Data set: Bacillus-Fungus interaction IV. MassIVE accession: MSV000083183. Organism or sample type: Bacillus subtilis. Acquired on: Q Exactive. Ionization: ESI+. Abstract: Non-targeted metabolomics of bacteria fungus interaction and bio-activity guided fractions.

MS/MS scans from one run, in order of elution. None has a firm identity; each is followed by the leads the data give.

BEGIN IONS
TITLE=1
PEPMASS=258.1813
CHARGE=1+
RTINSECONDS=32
84.0810 301 C5H10N+ (loss of C7H14N2O3)
89.1074 999 C4H13N2+ (loss of C8H11NO3)
98.0965 115 C6H12N+ (loss of C6H12N2O3)
127.0866 65 C6H11N2O+ (loss of C6H13NO2)
154.0862 109 C8H12NO2+ (loss of C4H12N2O)
170.0813 610 C8H12NO3+ (loss of C4H12N2)
172.0969 250 C8H14NO3+ (loss of C4H10N2)
201.1234 385 C9H17N2O3+ (loss of C3H7N)
215.1393 810 C10H19N2O3+ (loss of C2H5N)
258.1814 446 C12H24N3O3+ precursor
END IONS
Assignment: Ion formula probably C12H24N3O3+. (p = 0.53)

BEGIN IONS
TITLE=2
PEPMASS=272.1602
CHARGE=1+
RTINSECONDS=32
127.0867 488 C6H11N2O+ (loss of C6H11NO3)
155.0815 295 C7H11N2O2+ (loss of C5H11NO2)
169.1336 68 C9H17N2O+ (loss of C3H5NO3)
173.0922 999 C7H13N2O3+ (loss of C5H9NO)
197.1285 70 C10H17N2O2+ (loss of C2H5NO2)
215.1392 127 C10H19N2O3+ (loss of C2H3NO)
272.1596 180 C12H22N3O4+ precursor
END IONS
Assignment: [M+H]+ of C12H21N3O4; a weak lead is Gly-Pro-Val, CC(C)C(NC(=O)C1CCCN1C(=O)CN)C(=O)O or something close to it. Class: Polypeptides. (p = 0.54).
Ranked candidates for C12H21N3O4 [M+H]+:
Gly-Pro-Val, CC(C)C(NC(=O)C1CCCN1C(=O)CN)C(=O)O, p=0.54
other, p=0.46

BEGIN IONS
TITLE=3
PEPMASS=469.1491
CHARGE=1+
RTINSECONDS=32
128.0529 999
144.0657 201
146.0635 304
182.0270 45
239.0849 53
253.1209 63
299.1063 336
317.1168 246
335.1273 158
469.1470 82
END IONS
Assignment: Tentative formulas, best first: C17H29N2O11S+ (score 0.25, explains 100%). Small ions: 144.0657 C6H10NO3+.

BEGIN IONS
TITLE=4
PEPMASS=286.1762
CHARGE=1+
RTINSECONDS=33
141.1023 427 C7H13N2O+ (loss of C6H11NO3)
169.0973 328 C8H13N2O2+ (loss of C5H11NO2)
169.1335 86 C9H17N2O+ (loss of C4H7NO3)
173.0922 102 C7H13N2O3+ (loss of C6H11NO)
187.1079 442 C8H15N2O3+ (loss of C5H9NO)
197.1287 47 C10H17N2O2+ (loss of C3H7NO2)
215.1393 999 C10H19N2O3+ (loss of C3H5NO)
286.1763 239 C13H24N3O4+ precursor
END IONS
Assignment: [M+H]+ of C13H23N3O4; a weak lead is Ala-Pro-Val, CC(N)C(=O)N1CCCC1C(=O)NC(C(=O)O)C(C)C or something close to it. Class: Carboxylic acids and derivatives. (p = 0.67).
Ranked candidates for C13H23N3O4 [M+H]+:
Ala-Pro-Val, CC(N)C(=O)N1CCCC1C(=O)NC(C(=O)O)C(C)C, p=0.67
other, p=0.33

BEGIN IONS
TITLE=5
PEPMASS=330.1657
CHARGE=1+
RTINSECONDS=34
141.1023 513 C7H13N2O+ (loss of C7H11NO5)
162.0763 305 C6H12NO4+ (loss of C8H12N2O2)
169.0973 337 C8H13N2O2+ (loss of C6H11NO4)
185.0921 601 C8H13N2O3+ (loss of C6H11NO3)
213.0873 259 C9H13N2O4+ (loss of C5H11NO2)
215.1393 556 C10H19N2O3+ (loss of C4H5NO3)
225.1237 159 C11H17N2O3+ (loss of C3H7NO3)
231.0979 934 C9H15N2O5+ (loss of C5H9NO)
259.1292 999 C11H19N2O5+ (loss of C3H5NO)
330.1670 460 C14H24N3O6+ precursor
END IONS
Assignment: Likely Asp-Pro-Val, CC(C)C(NC(=O)C1CCCN1C(=O)C(N)CC(=O)O)C(=O)O or a close isomer (C14H23N3O6, [M+H]+). Class: Carboxylic acids and derivatives. (p = 0.72).
Ranked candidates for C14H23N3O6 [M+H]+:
Asp-Pro-Val, CC(C)C(NC(=O)C1CCCN1C(=O)C(N)CC(=O)O)C(=O)O, p=0.72
other, p=0.28

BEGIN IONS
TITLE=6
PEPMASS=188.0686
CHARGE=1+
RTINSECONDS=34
84.0810 880 C5H10N+ (loss of C4HNaO2)
86.0602 999 C4H8NO+ (loss of C5H3NaO)
86.0966 418
88.0394 222 C3H6NO2+ (loss of C6H5Na)
128.0707 403 C6H10NO2+ (loss of C3HNa)
129.1024 304
130.0863 638
141.1022 206
147.1130 350
188.0683 225 C9H11NNaO2+ precursor
END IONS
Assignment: [M+Na]+ of C9H11NO2; best candidate, uncertain: Phenylalanine, NC(Cc1ccccc1)C(=O)O. This ion alone may not settle the call. (p = 0.59)

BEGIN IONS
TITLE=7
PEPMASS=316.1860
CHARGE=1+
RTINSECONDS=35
86.0965 176 C5H12N+
127.0867 234 C6H11N2O+ (loss of C8H15NO4)
169.1336 176 C9H17N2O+ (loss of C5H9NO4)
171.1129 210 C8H15N2O2+ (loss of C6H11NO3)
197.1284 131 C10H17N2O2+ (loss of C4H9NO3)
199.1078 235 C9H15N2O3+ (loss of C5H11NO2)
203.1027 999 C8H15N2O4+ (loss of C6H11NO)
215.1393 716 C10H19N2O3+ (loss of C4H7NO2)
217.1185 938 C9H17N2O4+ (loss of C5H9NO)
316.1869 461 C14H26N3O5+ precursor
END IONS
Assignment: [M+H]+ of C14H25N3O5; a weak lead is Ile-Pro-Ser, CCC(C)C(N)C(=O)N1CCCC1C(=O)NC(CO)C(=O)O or something close to it. (p = 0.51).
Ranked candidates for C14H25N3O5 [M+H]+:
Ile-Pro-Ser, CCC(C)C(N)C(=O)N1CCCC1C(=O)NC(CO)C(=O)O, p=0.14
Leu-Pro-Ser, CC(C)CC(N)C(=O)N1CCCC1C(=O)NC(CO)C(=O)O, p=0.06
other, p=0.80

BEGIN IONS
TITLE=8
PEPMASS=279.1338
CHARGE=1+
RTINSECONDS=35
84.0446 290 C4H6NO+ (loss of C10H13NO3)
104.0529 211
133.0318 137
150.0585 493
167.0816 427 C8H11N2O2+ (loss of C6H8O2)
182.0811 119 C9H12NO3+ (loss of C5H7NO)
213.0871 294 C9H13N2O4+ (loss of C5H6)
215.0859 90
261.0905 257
279.1339 999 C14H19N2O4+ precursor
END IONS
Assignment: Ion formula probably C14H19N2O4+. A better scan would help confirm this. (p = 0.87)

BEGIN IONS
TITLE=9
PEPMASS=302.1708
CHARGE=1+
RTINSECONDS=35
114.0915 98 C6H12NO+ (loss of C7H12N2O4)
118.0863 67 C5H12NO2+ (loss of C8H12N2O3)
120.0807 61 C8H10N+ (loss of C5H14N2O5)
137.0459 158
157.0973 816 C7H13N2O2+ (loss of C6H11NO3)
169.1337 57 C9H17N2O+ (loss of C4H7NO4)
185.0922 521 C8H13N2O3+ (loss of C5H11NO2)
203.1023 153 C8H15N2O4+ (loss of C5H9NO)
215.1393 999 C10H19N2O3+ (loss of C3H5NO2)
302.1716 290 C13H24N3O5+ precursor
END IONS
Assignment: [M+H]+ of C13H23N3O5; a weak lead is Ser-Pro-Val, CC(C)C(NC(=O)C1CCCN1C(=O)C(N)CO)C(=O)O or something close to it. Class: Carboxylic acids and derivatives. (p = 0.67).
Ranked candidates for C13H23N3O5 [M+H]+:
Ser-Pro-Val, CC(C)C(NC(=O)C1CCCN1C(=O)C(N)CO)C(=O)O, p=0.67
other, p=0.33

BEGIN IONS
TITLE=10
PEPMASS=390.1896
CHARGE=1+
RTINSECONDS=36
84.0446 311 C4H6NO+
86.0966 999 C5H12N+
102.0550 337 C4H8NO2+
129.0659 205 C5H9N2O2+
130.0501 239 C5H8NO3+
148.0605 782 C5H10NO4+
197.1288 536 C10H17N2O2+ (loss of C6H11NO6)
215.1393 896 C10H19N2O3+ (loss of C6H9NO5)
243.1344 298 C11H19N2O4+ (loss of C5H9NO4)
259.0934 145 C10H15N2O6+ (loss of C6H13NO2)
END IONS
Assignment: [M+H]+ of C16H27N3O8; a weak lead is Glu-Leu-Glu, CC(C)CC(NC(=O)C(N)CCC(=O)O)C(=O)NC(CCC(=O)O)C(=O)O or something close to it. Class: Polypeptides. (p = 0.62).
Ranked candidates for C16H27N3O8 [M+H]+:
Glu-Leu-Glu, CC(C)CC(NC(=O)C(N)CCC(=O)O)C(=O)NC(CCC(=O)O)C(=O)O, p=0.62
Glu-Ile-Glu, CCC(C)C(NC(=O)C(N)CCC(=O)O)C(=O)NC(CCC(=O)O)C(=O)O, p=0.04
other, p=0.34

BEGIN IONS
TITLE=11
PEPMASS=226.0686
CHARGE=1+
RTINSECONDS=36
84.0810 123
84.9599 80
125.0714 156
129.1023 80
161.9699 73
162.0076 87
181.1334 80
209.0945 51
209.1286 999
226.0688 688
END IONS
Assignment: Composition C8H13NNaO5+; not identified further. This ion alone may not settle the call.

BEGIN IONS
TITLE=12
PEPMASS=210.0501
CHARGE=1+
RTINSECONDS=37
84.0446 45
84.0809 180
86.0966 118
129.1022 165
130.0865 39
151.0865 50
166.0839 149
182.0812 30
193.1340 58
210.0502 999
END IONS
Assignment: Small ions: 84.0446 C4H6NO+. Often a marker: 84.0446 (glutamate or glutamine fragment); isomers are possible.

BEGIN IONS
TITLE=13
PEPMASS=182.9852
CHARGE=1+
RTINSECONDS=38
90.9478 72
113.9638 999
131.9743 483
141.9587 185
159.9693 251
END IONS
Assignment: Reads as inorganic or metal-containing ion. (p = 0.80)

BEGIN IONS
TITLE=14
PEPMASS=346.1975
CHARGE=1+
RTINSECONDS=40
86.0966 999 C5H12N+
157.0973 59 C7H13N2O2+ (loss of C8H15NO4)
185.0921 61 C8H13N2O3+ (loss of C7H15NO3)
185.1650 847 C10H21N2O+ (loss of C5H7NO5)
213.1597 276 C11H21N2O2+ (loss of C4H7NO4)
233.1136 111 C9H17N2O5+ (loss of C6H11NO)
259.1286 72 C11H19N2O5+ (loss of C4H9NO)
END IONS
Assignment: Likely formula C15H27N3O6 ([M+H]+, ion C15H28N3O6+). Class: Polypeptides. (p = 0.99).
Ranked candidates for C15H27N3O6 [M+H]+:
Leu-Val-Asp, CC(C)CC(N)C(=O)NC(C(=O)NC(CC(=O)O)C(=O)O)C(C)C, p=0.30
Ile-Val-Asp, CCC(C)C(N)C(=O)NC(C(=O)NC(CC(=O)O)C(=O)O)C(C)C, p=0.10
other, p=0.60

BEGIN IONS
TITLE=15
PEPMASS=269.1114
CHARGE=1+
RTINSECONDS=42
84.0445 42 C4H6NO+ (loss of C6H12NNaO4)
110.0713 174
120.0808 37 C8H10N+ (loss of C2H8NNaO5)
129.1026 36 C6H13N2O+ (loss of C4H5NaO4)
154.0835 45 C6H13NNaO2+ (loss of C4H5NO3)
156.0268 520 C4H7NNaO4+ (loss of C6H11NO)
156.0765 76
179.1546 32
251.1005 45 C10H16N2NaO4+ (loss of H2O)
269.1111 999 C10H18N2NaO5+ precursor
END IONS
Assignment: Ion formula probably C10H18N2NaO5+. (p = 0.72)

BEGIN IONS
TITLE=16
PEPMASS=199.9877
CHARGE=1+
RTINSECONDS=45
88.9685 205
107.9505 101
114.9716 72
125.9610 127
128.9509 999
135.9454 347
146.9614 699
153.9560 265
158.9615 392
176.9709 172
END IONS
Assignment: Reads as inorganic or metal-containing ion. (p = 0.80)

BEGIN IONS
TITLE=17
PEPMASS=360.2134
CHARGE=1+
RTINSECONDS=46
86.0966 999 C5H12N+
148.0605 207 C5H10NO4+
185.1650 874 C10H21N2O+ (loss of C6H9NO5)
213.1599 371 C11H21N2O2+ (loss of C5H9NO4)
247.1291 178 C10H19N2O5+ (loss of C6H11NO)
259.1291 67 C11H19N2O5+ (loss of C5H11NO)
END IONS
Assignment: [M+H]+ of C16H29N3O6; a weak lead is Ile-Val-Glu, CCC(C)C(N)C(=O)NC(C(=O)NC(CCC(=O)O)C(=O)O)C(C)C or something close to it. Class: Polypeptides. (p = 0.52).
Ranked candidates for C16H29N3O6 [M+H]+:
Leu-Val-Glu, CC(C)CC(N)C(=O)NC(C(=O)NC(CCC(=O)O)C(=O)O)C(C)C, p=0.18
Ile-Val-Glu, CCC(C)C(N)C(=O)NC(C(=O)NC(CCC(=O)O)C(=O)O)C(C)C, p=0.09
Val-Leu-Glu, CC(C)CC(NC(=O)C(N)C(C)C)C(=O)NC(CCC(=O)O)C(=O)O, p=0.04
other, p=0.69

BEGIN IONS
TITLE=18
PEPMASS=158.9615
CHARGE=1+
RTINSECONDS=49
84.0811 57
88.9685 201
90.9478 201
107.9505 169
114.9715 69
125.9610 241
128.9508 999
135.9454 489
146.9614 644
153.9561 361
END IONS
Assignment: Reads as inorganic or metal-containing ion. (p = 0.80)

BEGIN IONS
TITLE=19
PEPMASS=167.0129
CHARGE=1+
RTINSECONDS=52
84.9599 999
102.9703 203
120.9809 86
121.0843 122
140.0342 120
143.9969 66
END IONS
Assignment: Likely calcium adduct ion: CaC5H7N2O2+. (p = 0.86)

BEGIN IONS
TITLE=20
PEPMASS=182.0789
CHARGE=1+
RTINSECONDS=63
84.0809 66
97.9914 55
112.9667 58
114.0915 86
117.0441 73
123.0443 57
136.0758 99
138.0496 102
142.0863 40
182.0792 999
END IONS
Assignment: Ion formula probably C7H13NNaO3+. A better scan would help confirm this.

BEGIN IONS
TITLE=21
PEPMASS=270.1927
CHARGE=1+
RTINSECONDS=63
98.0601 59 C5H8NO+ (loss of C7H16N4O)
183.1494 238 C10H19N2O+ (loss of C2H5N3O)
211.1443 778 C11H19N2O2+ (loss of CH5N3)
253.1663 136 C12H21N4O2+ (loss of NH3)
270.1927 999 C12H24N5O2+ precursor
END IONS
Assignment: [M+H]+ of C12H23N5O2; a weak lead is cyclo(L-Leu-Arg), CC(C)CC1NC(=O)C(CCCNC(=N)N)NC1=O or something close to it. Class: Carboxylic acids and derivatives. (p = 0.51).
Ranked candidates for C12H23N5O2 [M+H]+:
cyclo(L-Leu-Arg), CC(C)CC1NC(=O)C(CCCNC(=N)N)NC1=O, p=0.36
CCC(C)C1NC(=O)C(CCCNC(=N)N)NC1=O (in silico), p=0.08
other, p=0.56

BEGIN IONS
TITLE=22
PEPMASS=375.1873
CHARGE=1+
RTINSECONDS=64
84.0446 569 C4H6NO+
86.0965 999 C5H12N+
102.0551 446 C4H8NO2+
132.1023 580 C6H14NO2+
133.0610 879 C4H9N2O3+
201.1233 521 C9H17N2O3+ (loss of C6H10N2O4)
216.0979 453 C8H14N3O4+ (loss of C7H13NO3)
226.0822 584 C9H12N3O4+ (loss of C6H15NO3)
244.0931 953 C9H14N3O5+ (loss of C6H13NO2)
294.1443 472 C14H20N3O4+ (loss of CH7NO3)
END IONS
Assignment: [M+H]+ of C15H26N4O7; a weak lead is Asp-Gln-Ile, CCC(C)C(NC(=O)C(CCC(N)=O)NC(=O)C(N)CC(=O)O)C(=O)O or something close to it. (p = 0.51)

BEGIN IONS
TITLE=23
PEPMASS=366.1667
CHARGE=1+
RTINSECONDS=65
116.0708 72 C5H10NO2+
120.0804 78 C8H10N+
136.0764 249 C8H10NO+
156.0775 67 C6H10N3O2+
157.0974 999 C7H13N2O2+
182.0818 124 C9H12NO3+ (loss of C8H12N2O3)
185.0922 530 C8H13N2O3+ (loss of C9H11NO3)
233.1264 67
279.1341 654 C14H19N2O4+ (loss of C3H5NO2)
366.1675 363 C17H24N3O6+ precursor
END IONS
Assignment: [M+H]+ of C17H23N3O6; a weak lead is Ser-Pro-Tyr, NC(CO)C(=O)N1CCCC1C(=O)NC(Cc1ccc(O)cc1)C(=O)O or something close to it. Class: Polypeptides. (p = 0.66).
Ranked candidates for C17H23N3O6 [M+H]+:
Ser-Pro-Tyr, NC(CO)C(=O)N1CCCC1C(=O)NC(Cc1ccc(O)cc1)C(=O)O, p=0.66
other, p=0.34

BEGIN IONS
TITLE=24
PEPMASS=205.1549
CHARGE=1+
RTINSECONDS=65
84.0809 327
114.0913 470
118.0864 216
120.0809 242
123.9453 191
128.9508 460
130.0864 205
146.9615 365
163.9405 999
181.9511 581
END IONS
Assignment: Ion formula probably C9H21N2O3+. Much of the strong signal is not assigned to this ion.

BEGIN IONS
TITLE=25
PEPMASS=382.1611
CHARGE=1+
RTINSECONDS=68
87.0555 118 C3H7N2O+
120.0808 465 C8H10N+
144.0804 46 C10H10N+
148.0606 162 C5H10NO4+
162.0917 142 C10H12NO+
207.1130 999 C11H15N2O2+ (loss of C6H9NO5)
221.1288 241 C12H17N2O2+ (loss of C5H7NO5)
235.1077 136 C12H15N2O3+ (loss of C5H9NO4)
END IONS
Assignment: Likely Ser-Phe-Glu, NC(CO)C(=O)NC(Cc1ccccc1)C(=O)NC(CCC(=O)O)C(=O)O or a close isomer (C17H23N3O7, [M+H]+). Class: Polypeptides. (p = 0.71).
Ranked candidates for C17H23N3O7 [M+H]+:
Ser-Phe-Glu, NC(CO)C(=O)NC(Cc1ccccc1)C(=O)NC(CCC(=O)O)C(=O)O, p=0.71
other, p=0.29

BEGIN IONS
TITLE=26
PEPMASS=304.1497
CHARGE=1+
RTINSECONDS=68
86.0966 802 C5H12N+
127.0503 245 C5H7N2O2+ (loss of C7H15NO4)
132.1020 441 C6H14NO2+ (loss of C6H8N2O4)
143.1181 163 C7H15N2O+ (loss of C5H7NO5)
145.0609 213 C5H9N2O3+ (loss of C7H13NO3)
189.1235 173 C8H17N2O3+ (loss of C4H5NO3)
217.1336 311
240.1348 241 C11H18N3O3+ (loss of CH2O2 + H2O)
245.1288 999
287.1512 176
END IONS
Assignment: Likely formula C12H21N3O6 ([M+H]+, ion C12H22N3O6+). Class: Polypeptides. (p = 0.98).
Ranked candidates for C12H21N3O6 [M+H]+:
Asp-Gly-Leu, CC(C)CC(NC(=O)CNC(=O)C(N)CC(=O)O)C(=O)O, p=0.15
Asp-Gly-Ile, CCC(C)C(NC(=O)CNC(=O)C(N)CC(=O)O)C(=O)O, p=0.08
other, p=0.77

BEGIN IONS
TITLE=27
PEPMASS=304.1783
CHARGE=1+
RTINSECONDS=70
86.0966 532 C5H12N+
127.0502 149 C5H7N2O2+ (loss of C10H15N3)
132.1020 305 C6H14NO2+ (loss of C9H8N4)
143.1180 134 C7H15N2O+ (loss of C8H7N3O)
145.0609 161
217.1337 264 C13H17N2O+ (loss of C2H5N3O)
240.1338 136
245.1287 928 C14H17N2O2+ (loss of CH5N3)
287.1505 161 C15H19N4O2+ (loss of NH3)
304.1771 999 C15H22N5O2+ precursor
END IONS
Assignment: Likely N=C(N)NCCCC1NC(=O)C(Cc2ccccc2)NC1=O or a close isomer (C15H21N5O2, [M+H]+). Class: Carboxylic acids and derivatives. (p = 0.72).
Ranked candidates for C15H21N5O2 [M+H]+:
N=C(N)NCCCC1NC(=O)C(Cc2ccccc2)NC1=O, p=0.72
other, p=0.28

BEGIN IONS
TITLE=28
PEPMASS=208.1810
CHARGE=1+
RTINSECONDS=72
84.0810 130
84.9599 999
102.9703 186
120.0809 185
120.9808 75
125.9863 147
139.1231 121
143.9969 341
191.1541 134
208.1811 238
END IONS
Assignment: Precursor loses NH3 to 191.1541. Small ions: 139.1231 C8H15N2+, 120.0809 C8H10N+, 84.0810 C5H10N+. Often a marker: 120.0809 (phenylalanine immonium); isomers are possible.

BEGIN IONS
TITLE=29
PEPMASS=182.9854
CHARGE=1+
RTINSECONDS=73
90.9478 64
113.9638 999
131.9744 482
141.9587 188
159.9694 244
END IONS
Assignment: Reads as inorganic or metal-containing ion. (p = 0.80)

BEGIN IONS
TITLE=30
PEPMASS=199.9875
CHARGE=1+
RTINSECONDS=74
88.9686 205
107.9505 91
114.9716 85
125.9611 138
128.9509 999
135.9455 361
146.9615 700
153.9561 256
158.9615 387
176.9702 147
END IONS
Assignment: Reads as inorganic or metal-containing ion. (p = 0.80)

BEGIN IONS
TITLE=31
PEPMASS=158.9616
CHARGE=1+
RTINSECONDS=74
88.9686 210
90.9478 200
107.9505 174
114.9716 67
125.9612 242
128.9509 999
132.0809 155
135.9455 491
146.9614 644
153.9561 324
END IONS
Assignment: Reads as inorganic or metal-containing ion. (p = 0.80)

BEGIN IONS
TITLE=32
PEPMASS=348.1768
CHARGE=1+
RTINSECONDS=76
86.0966 315 C5H12N+
102.0550 99 C4H8NO2+
126.0550 330 C6H8NO2+
132.1020 259 C6H14NO2+
144.0657 224 C6H10NO3+
154.0500 325 C7H8NO3+ (loss of C7H18N2O4)
171.0765 338 C7H11N2O3+ (loss of C7H15NO4)
189.0870 999 C7H13N2O4+ (loss of C7H13NO3)
217.0821 711 C8H13N2O5+ (loss of C6H13NO2)
243.1347 104 C11H19N2O4+ (loss of C3H7NO3)
END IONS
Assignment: [M+H]+ of C14H25N3O7; a weak lead is Ser-Glu-Ile, CCC(C)C(NC(=O)C(CCC(=O)O)NC(=O)C(N)CO)C(=O)O or something close to it. Class: Carboxylic acids and derivatives. (p = 0.52).
Ranked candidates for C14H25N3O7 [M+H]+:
Ser-Glu-Leu, CC(C)CC(NC(=O)C(CCC(=O)O)NC(=O)C(N)CO)C(=O)O, p=0.24
Ser-Glu-Ile, CCC(C)C(NC(=O)C(CCC(=O)O)NC(=O)C(N)CO)C(=O)O, p=0.07
other, p=0.69

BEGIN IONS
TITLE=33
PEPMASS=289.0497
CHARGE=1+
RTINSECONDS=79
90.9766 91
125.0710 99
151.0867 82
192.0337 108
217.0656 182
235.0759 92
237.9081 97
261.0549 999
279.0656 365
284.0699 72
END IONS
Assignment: Precursor loses CO to 261.0549. Small ions: 151.0867 C8H11N2O+, 125.0710 C6H9N2O+.

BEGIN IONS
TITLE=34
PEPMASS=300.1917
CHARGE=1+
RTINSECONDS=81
86.0966 178 C5H12N+
132.1017 42 C6H14NO2+ (loss of C8H12N2O2)
136.0622 59
141.1023 495 C7H13N2O+ (loss of C7H13NO3)
169.0973 333 C8H13N2O2+ (loss of C6H13NO2)
183.1492 61 C10H19N2O+ (loss of C4H7NO3)
187.1079 251 C8H15N2O3+ (loss of C6H11NO)
201.1234 90 C9H17N2O3+ (loss of C5H9NO)
229.1550 999 C11H21N2O3+ (loss of C3H5NO)
300.1917 274 C14H26N3O4+ precursor
END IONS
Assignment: [M+H]+ of C14H25N3O4; a weak lead is Ala-Pro-Ile, CCC(C)C(NC(=O)C1CCCN1C(=O)C(C)N)C(=O)O or something close to it. (p = 0.52).
Ranked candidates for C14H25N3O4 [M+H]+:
Ala-Pro-Ile, CCC(C)C(NC(=O)C1CCCN1C(=O)C(C)N)C(=O)O, p=0.39
Ala-Pro-Leu, CC(C)CC(NC(=O)C1CCCN1C(=O)C(C)N)C(=O)O, p=0.18
other, p=0.43
